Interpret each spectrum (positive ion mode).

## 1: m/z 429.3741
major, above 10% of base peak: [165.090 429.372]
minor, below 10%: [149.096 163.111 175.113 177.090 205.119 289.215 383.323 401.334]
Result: The ion is C29H49O2+. This scan alone may not settle the call. Elutes at 11.4 min.

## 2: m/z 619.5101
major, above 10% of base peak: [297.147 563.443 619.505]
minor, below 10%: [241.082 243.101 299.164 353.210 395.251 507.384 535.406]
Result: Ranked ion formulas (unconfirmed): C42H67O3+ (score 0.16, explains 73%). Elutes at 8.8 min.

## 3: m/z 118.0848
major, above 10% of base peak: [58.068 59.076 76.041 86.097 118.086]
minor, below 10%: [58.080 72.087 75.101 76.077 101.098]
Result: The ion is C5H12NO2+. Elutes at 18.5 min.

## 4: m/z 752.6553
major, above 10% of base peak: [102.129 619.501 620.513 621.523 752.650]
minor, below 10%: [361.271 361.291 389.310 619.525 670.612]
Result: Fragments with one fitting formula: 102.129 C6H16N+. Elutes at 8.7 min.

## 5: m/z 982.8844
major, above 10% of base peak: [881.758 [C57H101O6+] 982.871 [precursor]]
minor, below 10%: [100.112 577.523 603.519 613.477 640.475 640.494 931.781 965.768]
Result: Best ion formula, uncertain: C63H116NO6+. Elutes at 10.6 min.

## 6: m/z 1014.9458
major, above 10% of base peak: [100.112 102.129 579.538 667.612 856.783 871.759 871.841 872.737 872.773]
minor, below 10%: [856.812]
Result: Best ion formula, uncertain: C65H124NO6+. Elutes at 10.9 min.

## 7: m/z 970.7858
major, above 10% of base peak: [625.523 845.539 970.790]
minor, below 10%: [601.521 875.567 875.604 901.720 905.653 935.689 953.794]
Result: The ion is C63H104NO6+. Elutes at 10.2 min.

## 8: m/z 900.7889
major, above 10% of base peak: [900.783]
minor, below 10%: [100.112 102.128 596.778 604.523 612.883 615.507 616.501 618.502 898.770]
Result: Fragments with one fitting formula: 102.128 C6H16N+, 100.112 C6H14N+. Elutes at 9.8 min.

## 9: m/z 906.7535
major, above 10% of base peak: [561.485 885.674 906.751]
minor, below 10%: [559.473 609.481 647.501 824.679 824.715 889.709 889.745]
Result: The ion is C58H100NO6+. Elutes at 10.0 min.

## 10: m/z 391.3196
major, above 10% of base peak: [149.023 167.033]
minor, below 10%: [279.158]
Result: Best ion formula, uncertain: C25H43O3+. This spectrum alone may not be enough to confirm it. Elutes at 16.9 min.

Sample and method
Species: Homo sapiens
Run details: material: plasma
Title: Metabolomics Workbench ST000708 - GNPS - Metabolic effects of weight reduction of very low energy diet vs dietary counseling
